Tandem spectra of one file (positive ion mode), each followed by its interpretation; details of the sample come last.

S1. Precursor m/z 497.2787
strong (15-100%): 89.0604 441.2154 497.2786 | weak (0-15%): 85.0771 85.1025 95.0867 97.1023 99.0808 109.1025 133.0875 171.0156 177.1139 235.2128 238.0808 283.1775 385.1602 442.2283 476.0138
Ion formula C28H43NaO4P+; adduct and structure open. This ion alone may not settle the call. It comes off at 389 s.

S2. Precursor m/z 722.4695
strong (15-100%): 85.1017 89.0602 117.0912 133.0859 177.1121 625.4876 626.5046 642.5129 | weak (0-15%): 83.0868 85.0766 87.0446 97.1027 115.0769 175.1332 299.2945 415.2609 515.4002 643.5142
Mass differences fit SO3 to 642.5129. Small ions: 133.0859 C6H13O3+, 117.0912 C6H13O2+, 89.0602 C4H9O2+, 87.0446 C4H7O2+, 85.1017 C6H13+, 85.0766 C4H9N2+. It comes off at 386 s.

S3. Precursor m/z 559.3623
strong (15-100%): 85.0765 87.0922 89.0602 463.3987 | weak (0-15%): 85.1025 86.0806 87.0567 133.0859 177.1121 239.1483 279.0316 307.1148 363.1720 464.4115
Small ions: 133.0859 C6H13O3+, 89.0602 C4H9O2+, 87.0922 C4H11N2+, 85.0765 C4H9N2+. It comes off at 393 s.

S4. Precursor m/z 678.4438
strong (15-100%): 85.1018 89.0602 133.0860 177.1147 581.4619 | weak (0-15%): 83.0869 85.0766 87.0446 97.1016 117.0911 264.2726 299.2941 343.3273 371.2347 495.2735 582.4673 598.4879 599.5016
Ion formula probably C31H68NO12S+. It comes off at 387 s.
Annotated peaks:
m/z 85.1018 C6H13+
m/z 87.0446 C4H7O2+
m/z 89.0602 C4H9O2+
m/z 97.1016 C7H13+
m/z 117.0911 C6H13O2+
m/z 133.0860 C6H13O3+
m/z 177.1147 C11H15NO+•
m/z 299.2941 C19H39O2+
m/z 581.4619 C31H65O9+ loss of H3NO3S

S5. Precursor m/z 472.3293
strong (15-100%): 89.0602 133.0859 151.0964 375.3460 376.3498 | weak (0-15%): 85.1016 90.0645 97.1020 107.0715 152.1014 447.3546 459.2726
[M+NH4]+ of C22H46O7S; a weak lead is 2-[2-(2-hexadecoxyethoxy)ethoxy]ethyl hydrogen sulfate, CCCCCCCCCCCCCCCCOCCOCCOCCOS(=O)(=O)O or something close to it. It comes off at 390 s.
Annotated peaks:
m/z 85.1016 C6H13+
m/z 89.0602 C4H9O2+
m/z 133.0859 C6H13O3+
m/z 151.0964 C6H15O4+
m/z 375.3460 C22H47O4+ loss of H3NO3S
Structure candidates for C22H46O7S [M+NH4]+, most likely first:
2-[2-(2-hexadecoxyethoxy)ethoxy]ethyl hydrogen sulfate, CCCCCCCCCCCCCCCCOCCOCCOCCOS(=O)(=O)O 65%
something else 35%

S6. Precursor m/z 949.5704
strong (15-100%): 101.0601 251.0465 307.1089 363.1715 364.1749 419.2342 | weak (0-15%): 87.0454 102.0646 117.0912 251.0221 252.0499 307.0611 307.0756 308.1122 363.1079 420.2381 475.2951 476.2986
Small ions: 117.0912 C6H13O2+, 101.0601 C5H9O2+. It comes off at 390 s.

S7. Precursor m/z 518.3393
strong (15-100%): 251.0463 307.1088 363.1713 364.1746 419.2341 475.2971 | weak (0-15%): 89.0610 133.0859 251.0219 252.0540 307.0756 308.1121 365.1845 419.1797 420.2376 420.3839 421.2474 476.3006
Ion formula probably C30H49NO4P+. It comes off at 391 s.
Annotated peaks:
m/z 251.0463 C12H12O4P+
m/z 307.1088 C16H20O4P+
m/z 363.1713 C20H28O4P+ loss of C10H21N
m/z 419.2341 C24H36O4P+ loss of C6H13N
m/z 475.2971 C28H44O4P+ loss of C2H5N

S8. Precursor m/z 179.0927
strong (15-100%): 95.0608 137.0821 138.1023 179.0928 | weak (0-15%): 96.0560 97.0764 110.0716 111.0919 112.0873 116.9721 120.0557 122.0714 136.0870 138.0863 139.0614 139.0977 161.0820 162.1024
Ion C8H11N4O+, likely [M+H]+ of C8H10N4O; structure open. It comes off at 387 s.
Annotated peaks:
m/z 95.0608 C5H7N2+ loss of C3H4N2O
m/z 96.0560 C4H6N3+ loss of C4H5NO
m/z 97.0764 C5H9N2+ loss of C3H2N2O
m/z 110.0716 C5H8N3+ loss of C3H3NO
m/z 111.0919 C6H11N2+ loss of C2N2O
m/z 112.0873 C5H10N3+ loss of C3HNO
m/z 120.0557 C6H6N3+ loss of C2H5NO
m/z 122.0714 C6H8N3+ loss of C2H3NO
m/z 136.0870 C7H10N3+ loss of HNCO
m/z 137.0821 C6H9N4+ loss of C2H2O
m/z 139.0614 C5H7N4O+ loss of C3H4
m/z 161.0820 C8H9N4+ loss of H2O
m/z 179.0928 C8H11N4O+ (precursor)

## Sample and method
Source given for the study: environmental samples
MS platform: Q Exactive
Preparation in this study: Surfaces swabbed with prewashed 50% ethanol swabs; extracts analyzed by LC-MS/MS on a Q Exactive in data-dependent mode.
This injection: extract: 50% ethanol swab; setting: roommates apartment; material: surface swab
Data set: MS Human Habitat Group 4
